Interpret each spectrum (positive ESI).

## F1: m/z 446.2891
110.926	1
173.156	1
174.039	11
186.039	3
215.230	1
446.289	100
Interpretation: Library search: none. Tentative formulas, best first: C26H40NO5+ (score 0.27, explains 62%). RT = 5.1 min

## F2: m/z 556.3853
100.112	4
151.111	5	C10H15O+
236.149	10	C10H22NO5+
275.237	3
303.232	14	C20H31O2+
435.313	2
538.374	100	C30H52NO7+ loss of H2O
Interpretation: Ion formula probably C30H54NO8+. RT = 4.1 min

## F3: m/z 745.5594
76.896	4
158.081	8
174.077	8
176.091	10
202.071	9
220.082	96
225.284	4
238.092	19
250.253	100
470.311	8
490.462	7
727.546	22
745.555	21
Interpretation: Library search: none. Formula: undetermined. Mass differences fit H2O to 727.546. Low-mass fragments fit 158.081 C7H12NO3+. RT = 7.3 min

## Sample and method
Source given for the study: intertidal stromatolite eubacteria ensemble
MS platform: Q Exactive
Preparation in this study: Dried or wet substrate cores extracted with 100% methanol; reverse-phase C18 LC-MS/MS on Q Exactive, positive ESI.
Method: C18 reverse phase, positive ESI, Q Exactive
Time: day 1
Core depth: middle
Extract: methanol (100%)
Material: stromatolite substrate core
Setting: Lower of pool
Title: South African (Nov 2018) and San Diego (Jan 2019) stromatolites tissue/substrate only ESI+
